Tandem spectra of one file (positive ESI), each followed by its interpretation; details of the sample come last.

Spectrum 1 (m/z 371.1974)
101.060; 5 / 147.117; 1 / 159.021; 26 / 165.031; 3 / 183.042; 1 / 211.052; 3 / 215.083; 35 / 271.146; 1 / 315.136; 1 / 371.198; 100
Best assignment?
Reads as metal adduct ion. It comes off at 6.5 min.

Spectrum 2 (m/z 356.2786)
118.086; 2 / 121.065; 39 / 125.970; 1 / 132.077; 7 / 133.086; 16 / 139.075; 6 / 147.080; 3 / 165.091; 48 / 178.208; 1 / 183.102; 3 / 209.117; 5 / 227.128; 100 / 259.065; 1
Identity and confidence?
Tentatively CC(C)(C)CC(C)(C)c1ccc(OCCOCCOCCO)cc1 or a related isomer (C20H34O4, [M+NH4]+). It comes off at 6.5 min.
Peak formulas, by exact mass: 121.065 C8H9O+ | 139.075 C8H11O2+ | 165.091 C10H13O2+ | 227.128 C12H19O4+
Chance of each structure for C20H34O4 [M+NH4]+: CC(C)(C)CC(C)(C)c1ccc(OCCOCCOCCO)cc1, p=41% | CCCCCC(C)(C)c1ccc(OCCOCCOCCO)cc1, p=6% | not listed, p=53%

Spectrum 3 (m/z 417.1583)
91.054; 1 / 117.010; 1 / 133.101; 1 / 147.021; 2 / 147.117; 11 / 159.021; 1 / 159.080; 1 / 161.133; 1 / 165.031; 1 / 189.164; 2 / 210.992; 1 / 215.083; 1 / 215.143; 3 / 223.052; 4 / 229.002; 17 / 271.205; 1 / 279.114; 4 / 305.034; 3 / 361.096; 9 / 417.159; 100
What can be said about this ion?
Tentatively CC(C)(C)c1ccc(OP2OCC3(COP(O)OC3)CO2)c(C(C)(C)C)c1 (C19H30O6P2, [M+H]+). It comes off at 6.6 min.
Peak formulas, by exact mass: 133.101 C10H13+ | 147.021 C5H8O3P+ | 147.117 C11H15+ | 159.080 C11H11O+ | 161.133 C12H17+ | 189.164 C14H21+ | 210.992 C5H9O5P2+ | 215.143 C15H19O+ | 229.002 C5H11O6P2+ | 305.034 C11H15O6P2+ | 361.096 C15H23O6P2+ loss of C4H8 | 417.159 C19H31O6P2+ (precursor)
Chance of each structure for C19H30O6P2 [M+H]+: CC(C)(C)c1ccc(OP2OCC3(COP(O)OC3)CO2)c(C(C)(C)C)c1, p=58% | not listed, p=42%

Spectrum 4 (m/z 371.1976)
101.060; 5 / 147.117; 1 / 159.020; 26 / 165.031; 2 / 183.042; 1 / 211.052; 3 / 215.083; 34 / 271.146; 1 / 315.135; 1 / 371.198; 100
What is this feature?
Reads as metal adduct ion. It comes off at 6.6 min.

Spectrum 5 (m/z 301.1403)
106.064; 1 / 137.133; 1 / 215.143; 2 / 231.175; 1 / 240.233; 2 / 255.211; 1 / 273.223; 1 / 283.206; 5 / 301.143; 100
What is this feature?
Best ion formula, uncertain: C16H22NaO4+. This ion alone may not settle the call. It comes off at 6.6 min.

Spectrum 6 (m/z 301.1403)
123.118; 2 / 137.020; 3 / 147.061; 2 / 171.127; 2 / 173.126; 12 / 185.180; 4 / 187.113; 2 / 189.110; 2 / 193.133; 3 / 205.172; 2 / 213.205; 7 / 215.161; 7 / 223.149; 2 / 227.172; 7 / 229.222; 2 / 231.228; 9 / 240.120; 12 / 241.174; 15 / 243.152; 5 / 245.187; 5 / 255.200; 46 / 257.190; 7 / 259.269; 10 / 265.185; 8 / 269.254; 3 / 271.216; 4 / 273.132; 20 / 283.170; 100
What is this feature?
Best ion formula, uncertain: C16H22NaO4+. This ion alone may not settle the call. Much of the strong signal is not assigned to this ion. It comes off at 6.7 min.

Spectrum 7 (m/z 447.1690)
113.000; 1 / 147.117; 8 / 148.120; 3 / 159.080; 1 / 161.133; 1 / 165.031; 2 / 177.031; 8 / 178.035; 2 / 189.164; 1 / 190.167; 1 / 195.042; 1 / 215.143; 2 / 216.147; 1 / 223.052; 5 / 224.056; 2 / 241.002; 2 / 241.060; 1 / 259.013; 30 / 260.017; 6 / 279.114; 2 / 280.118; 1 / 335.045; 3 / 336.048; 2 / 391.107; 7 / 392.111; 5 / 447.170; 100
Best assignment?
Mass differences fit C4H8 to 391.107. Ranked ion formulas (unconfirmed): C22H28N2O6P+, score 0.10. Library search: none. It comes off at 6.7 min.

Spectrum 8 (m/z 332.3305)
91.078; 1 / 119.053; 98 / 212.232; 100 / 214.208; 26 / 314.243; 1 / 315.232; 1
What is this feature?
Ion formula C23H42N+; adduct and structure open. A better scan would help confirm this. Much of the strong signal is not assigned to this ion. It comes off at 6.9 min.

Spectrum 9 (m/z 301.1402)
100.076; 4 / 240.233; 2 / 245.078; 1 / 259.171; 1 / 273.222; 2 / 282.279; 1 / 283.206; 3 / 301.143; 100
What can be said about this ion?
Ion formula C16H22NaO4+; adduct and structure open. This ion alone may not settle the call. It comes off at 6.9 min.

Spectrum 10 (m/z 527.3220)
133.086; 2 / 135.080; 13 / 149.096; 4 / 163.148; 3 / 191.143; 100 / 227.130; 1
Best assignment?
Ranked ion formulas (unconfirmed): C28H47O9+, score 0.36. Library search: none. It comes off at 7.0 min.

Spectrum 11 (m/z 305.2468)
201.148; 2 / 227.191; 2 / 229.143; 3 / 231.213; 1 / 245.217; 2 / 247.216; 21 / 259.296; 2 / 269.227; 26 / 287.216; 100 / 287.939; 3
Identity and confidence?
Ion formula C20H33O2+; adduct and structure open. A better scan would help confirm this. Much of the strong signal is not assigned to this ion. It comes off at 7.1 min.

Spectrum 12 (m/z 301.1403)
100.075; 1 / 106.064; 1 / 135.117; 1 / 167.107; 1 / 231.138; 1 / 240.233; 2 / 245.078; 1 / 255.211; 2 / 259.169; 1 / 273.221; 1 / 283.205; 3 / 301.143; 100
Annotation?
Ion formula C16H22NaO4+; adduct and structure open. This ion alone may not settle the call. It comes off at 7.1 min.

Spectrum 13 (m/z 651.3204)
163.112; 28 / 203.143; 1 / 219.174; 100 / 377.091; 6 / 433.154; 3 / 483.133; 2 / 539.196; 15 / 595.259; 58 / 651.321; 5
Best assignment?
Mass differences fit C4H8 to 595.259. Ranked ion formulas (unconfirmed): C30H51O15+, score 0.24. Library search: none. It comes off at 7.1 min.

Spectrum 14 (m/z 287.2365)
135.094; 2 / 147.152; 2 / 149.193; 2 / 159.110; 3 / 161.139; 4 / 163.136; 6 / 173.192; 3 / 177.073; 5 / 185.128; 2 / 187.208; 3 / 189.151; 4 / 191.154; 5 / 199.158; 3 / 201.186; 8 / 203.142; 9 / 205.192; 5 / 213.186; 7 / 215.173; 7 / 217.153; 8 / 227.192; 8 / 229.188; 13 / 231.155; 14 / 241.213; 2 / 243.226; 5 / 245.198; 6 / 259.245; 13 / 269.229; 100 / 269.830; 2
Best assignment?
Ion C20H31O+, likely [M+H]+ of C20H30O; structure open. It comes off at 7.2 min.

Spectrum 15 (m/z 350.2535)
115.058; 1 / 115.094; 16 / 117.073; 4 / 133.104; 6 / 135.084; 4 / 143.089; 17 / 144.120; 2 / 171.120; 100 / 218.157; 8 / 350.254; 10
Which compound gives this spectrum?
Ranked ion formulas (unconfirmed): C21H36NOS+, score 0.25. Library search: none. It comes off at 7.2 min.

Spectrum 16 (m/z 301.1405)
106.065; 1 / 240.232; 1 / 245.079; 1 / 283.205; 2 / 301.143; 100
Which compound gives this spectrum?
Ion formula C16H22NaO4+; adduct and structure open. This ion alone may not settle the call. It comes off at 7.3 min.

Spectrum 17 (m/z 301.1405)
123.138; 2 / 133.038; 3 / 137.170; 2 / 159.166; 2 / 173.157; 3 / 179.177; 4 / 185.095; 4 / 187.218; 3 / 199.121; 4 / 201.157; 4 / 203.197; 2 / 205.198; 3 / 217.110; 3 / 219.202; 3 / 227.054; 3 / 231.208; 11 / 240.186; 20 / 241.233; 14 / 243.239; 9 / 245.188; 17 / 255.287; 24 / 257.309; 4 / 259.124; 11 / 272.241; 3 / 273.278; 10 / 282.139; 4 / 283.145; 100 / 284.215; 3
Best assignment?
Best ion formula, uncertain: C16H22NaO4+. This ion alone may not settle the call. It comes off at 7.3 min.

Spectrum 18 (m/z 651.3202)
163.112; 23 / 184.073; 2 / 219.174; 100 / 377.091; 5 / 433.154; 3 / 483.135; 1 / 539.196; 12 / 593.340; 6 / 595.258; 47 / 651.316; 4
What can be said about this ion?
Mass differences fit C4H8 to 595.258. Ranked ion formulas (unconfirmed): C30H51O15+, score 0.33. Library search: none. It comes off at 7.3 min.

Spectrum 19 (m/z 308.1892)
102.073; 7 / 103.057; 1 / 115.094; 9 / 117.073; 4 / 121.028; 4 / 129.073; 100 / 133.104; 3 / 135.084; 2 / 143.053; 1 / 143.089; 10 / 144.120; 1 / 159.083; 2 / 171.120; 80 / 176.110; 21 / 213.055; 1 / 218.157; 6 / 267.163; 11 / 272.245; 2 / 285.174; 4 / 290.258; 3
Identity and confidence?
Ranked ion formulas (unconfirmed): C14H30NO4S+, score 0.60. If right, neutral C14H29NO4S, [M+H]+. Under C14H30NO4S+: peaks explained: 267.163 C12H27O4S+, 218.157 C11H24NOS+, 176.110 C8H18NOS+, 171.120 C10H19S+, 143.089 C8H15S+, 129.073 C7H13S+, 121.028 C7H5O2+. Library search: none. It comes off at 7.3 min.

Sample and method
Sample origin: Homo sapiens
Instrument: LTQ Velos ETD
Method: lipidomics LC-MS/MS positive mode
Material: cerebrospinal fluid
Clinical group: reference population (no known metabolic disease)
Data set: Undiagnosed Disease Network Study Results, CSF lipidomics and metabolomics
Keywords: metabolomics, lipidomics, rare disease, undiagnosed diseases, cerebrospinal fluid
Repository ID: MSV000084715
